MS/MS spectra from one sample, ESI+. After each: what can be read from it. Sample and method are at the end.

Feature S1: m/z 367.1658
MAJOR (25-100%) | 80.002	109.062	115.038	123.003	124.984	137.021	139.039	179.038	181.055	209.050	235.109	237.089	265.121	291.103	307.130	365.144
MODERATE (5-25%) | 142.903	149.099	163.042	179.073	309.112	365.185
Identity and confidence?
Best ion formula, uncertain: C21H23N2O4+. RT 354 s.

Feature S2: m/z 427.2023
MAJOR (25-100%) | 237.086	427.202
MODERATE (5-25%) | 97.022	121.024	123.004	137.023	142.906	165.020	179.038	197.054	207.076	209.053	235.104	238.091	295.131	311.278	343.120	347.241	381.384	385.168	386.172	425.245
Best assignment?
No confident match or formula. RT 351 s.

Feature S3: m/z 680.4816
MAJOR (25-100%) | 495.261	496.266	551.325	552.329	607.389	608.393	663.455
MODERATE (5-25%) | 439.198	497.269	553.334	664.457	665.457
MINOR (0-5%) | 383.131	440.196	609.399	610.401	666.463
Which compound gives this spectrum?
Best ion formula, uncertain: C42H67NO4P+. This ion alone may not settle the call. RT 399 s.

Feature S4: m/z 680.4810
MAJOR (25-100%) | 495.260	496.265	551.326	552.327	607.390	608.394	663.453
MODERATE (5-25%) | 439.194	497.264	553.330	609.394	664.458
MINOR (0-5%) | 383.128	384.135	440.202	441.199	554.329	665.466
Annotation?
Best ion formula, uncertain: C42H67NO4P+. RT 397 s.

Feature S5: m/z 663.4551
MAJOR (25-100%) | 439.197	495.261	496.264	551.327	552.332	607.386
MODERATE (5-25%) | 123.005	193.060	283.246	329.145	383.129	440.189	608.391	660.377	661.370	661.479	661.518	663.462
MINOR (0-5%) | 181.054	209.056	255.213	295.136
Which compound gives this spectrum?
Composition C42H64O4P+; not identified further. This scan alone may not settle the call. RT 430 s.

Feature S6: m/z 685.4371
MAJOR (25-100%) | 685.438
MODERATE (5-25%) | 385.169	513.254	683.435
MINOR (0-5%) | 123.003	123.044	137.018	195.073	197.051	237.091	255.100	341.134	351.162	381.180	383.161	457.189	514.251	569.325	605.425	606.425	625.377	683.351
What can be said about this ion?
Composition C42H63NaO4P+; not identified further. This ion alone may not settle the call. RT 338 s.

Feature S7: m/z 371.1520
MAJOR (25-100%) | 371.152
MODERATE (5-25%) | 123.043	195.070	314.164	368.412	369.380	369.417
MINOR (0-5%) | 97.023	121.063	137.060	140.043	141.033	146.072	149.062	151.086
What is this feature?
Low-mass fragments fit 151.086 C8H11N2O+, 146.072 C8H8N3+. RT 306 s.

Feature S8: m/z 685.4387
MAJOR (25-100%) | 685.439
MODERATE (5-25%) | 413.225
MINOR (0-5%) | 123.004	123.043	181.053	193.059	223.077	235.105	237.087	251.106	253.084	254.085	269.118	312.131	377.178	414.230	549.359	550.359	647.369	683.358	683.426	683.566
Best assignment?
Best ion formula, uncertain: C42H63NaO4P+. This ion alone may not settle the call. RT 375 s.

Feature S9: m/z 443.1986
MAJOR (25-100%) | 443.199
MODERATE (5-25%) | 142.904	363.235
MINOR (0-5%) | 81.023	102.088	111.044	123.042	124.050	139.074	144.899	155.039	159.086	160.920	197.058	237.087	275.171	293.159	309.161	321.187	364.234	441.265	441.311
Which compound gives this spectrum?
Low-mass fragments fit 124.050 C5H6N3O+, 111.044 C6H7O2+. RT 311 s.

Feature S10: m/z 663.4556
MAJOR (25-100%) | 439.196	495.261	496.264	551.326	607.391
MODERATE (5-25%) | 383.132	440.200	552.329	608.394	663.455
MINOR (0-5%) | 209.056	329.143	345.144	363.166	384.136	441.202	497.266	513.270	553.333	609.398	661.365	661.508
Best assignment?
Composition C42H64O4P+; not identified further. This scan alone may not settle the call. RT 392 s.

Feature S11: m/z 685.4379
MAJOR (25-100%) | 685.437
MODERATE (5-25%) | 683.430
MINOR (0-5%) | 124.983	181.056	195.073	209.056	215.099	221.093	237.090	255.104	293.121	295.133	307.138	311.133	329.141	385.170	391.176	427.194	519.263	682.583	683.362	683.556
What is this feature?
Best ion formula, uncertain: C42H63NaO4P+. This ion alone may not settle the call. RT 342 s.

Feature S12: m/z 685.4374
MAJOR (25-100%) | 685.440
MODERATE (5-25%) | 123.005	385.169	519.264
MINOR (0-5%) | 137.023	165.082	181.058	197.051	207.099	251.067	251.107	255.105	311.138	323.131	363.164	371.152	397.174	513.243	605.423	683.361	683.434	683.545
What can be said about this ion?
Best ion formula, uncertain: C42H63NaO4P+. This ion alone may not settle the call. RT 340 s.

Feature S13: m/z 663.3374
MAJOR (25-100%) | 136.027 [C6H4N2O2+•]	663.336 [C31H47N6O10+ (precursor)]
MODERATE (5-25%) | 439.195 [C18H27N6O7+]	495.261	551.327
MINOR (0-5%) | 137.027	186.083	195.070	382.391	384.132	385.173	440.200	473.348	496.264	543.384	552.330	563.402	607.392	608.393	661.355	661.456	661.504
What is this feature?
Best ion formula, uncertain: C31H47N6O10+. This spectrum alone may not be enough to confirm it. RT 329 s.
Chance of each structure for C31H46N6O10 [M+H]+: CC(NC(=O)C1CCCN1C(=O)C(NC(=O)C(Cc1ccccc1)NC(=O)C(N)CCC(=O)O)C(C)O)C(=O)NC(C(=O)O)C(C)C (in silico) 13%; not listed 87%

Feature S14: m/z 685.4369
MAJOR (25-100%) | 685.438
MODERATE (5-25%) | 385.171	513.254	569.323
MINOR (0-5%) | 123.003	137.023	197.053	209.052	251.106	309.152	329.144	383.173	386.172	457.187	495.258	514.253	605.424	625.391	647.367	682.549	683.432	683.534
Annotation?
Composition C42H63NaO4P+; not identified further. This ion alone may not settle the call. RT 336 s.

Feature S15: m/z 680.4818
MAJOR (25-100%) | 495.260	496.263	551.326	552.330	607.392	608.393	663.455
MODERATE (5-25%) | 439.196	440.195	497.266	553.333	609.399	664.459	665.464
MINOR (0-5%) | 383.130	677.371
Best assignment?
Best ion formula, uncertain: C42H67NO4P+. RT 395 s.

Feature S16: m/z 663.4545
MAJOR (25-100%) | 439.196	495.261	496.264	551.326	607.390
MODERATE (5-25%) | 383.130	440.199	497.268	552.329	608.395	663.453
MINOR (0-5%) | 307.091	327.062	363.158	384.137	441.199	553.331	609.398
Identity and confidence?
Composition C42H64O4P+; not identified further. This scan alone may not settle the call. Some main peaks are unassigned, so the spectrum may be mixed. RT 398 s.

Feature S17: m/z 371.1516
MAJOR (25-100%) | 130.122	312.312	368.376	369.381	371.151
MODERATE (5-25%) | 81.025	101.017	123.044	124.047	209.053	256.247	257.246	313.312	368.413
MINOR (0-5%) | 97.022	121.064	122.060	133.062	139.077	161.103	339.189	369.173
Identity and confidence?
Low-mass fragments fit 130.122 C7H16NO+. RT 309 s.

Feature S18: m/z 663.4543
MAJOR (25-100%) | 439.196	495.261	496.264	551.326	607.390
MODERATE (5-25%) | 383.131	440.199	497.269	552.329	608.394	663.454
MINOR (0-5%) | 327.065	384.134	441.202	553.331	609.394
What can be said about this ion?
Composition C42H64O4P+; not identified further. This scan alone may not settle the call. Some main peaks are unassigned, so the spectrum may be mixed. RT 396 s.

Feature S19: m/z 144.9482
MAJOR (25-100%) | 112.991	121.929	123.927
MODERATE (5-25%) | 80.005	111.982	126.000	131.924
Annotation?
Likely inorganic or metal-containing ion. RT 378 s.

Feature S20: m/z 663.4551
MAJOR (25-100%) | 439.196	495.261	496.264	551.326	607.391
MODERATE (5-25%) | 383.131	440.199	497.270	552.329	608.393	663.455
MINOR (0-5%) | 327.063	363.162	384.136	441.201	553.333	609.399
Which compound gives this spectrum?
Composition C42H64O4P+; not identified further. This scan alone may not settle the call. Some main peaks are unassigned, so the spectrum may be mixed. RT 394 s.

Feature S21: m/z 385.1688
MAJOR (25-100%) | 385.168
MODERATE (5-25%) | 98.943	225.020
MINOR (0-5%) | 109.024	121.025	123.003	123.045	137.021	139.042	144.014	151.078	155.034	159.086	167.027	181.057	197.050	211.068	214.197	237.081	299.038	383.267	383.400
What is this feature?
Low-mass fragments fit 155.034 C7H7O4+. RT 325 s.

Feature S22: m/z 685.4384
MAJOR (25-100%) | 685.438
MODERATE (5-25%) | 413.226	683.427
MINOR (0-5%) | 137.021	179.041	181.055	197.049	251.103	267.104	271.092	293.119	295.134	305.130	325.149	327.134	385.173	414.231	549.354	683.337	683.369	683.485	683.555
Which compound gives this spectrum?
Best ion formula, uncertain: C42H63NaO4P+. This ion alone may not settle the call. RT 374 s.

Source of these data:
Sample origin: Pseudo-nitzschia multistriata
Acquired on: impact HD
Study design: and exo-metabolomes of different Pseudo-nitzschia multistriata diatom strains were profiled by LC-MS/MS. Cell pellets (endometabolome) and culture medium extracts (exometabolome) from many strains were analysed, together with medium blanks and QC runs.
This injection: material: culture supernatant (exometabolome); extract: methanol; C18 solid phase extraction
Project: Pseudo-nitzschia multistriata
Keywords: Pseudo-nitzschia, Natural Products, Endometabolome, Exometabolome
Repository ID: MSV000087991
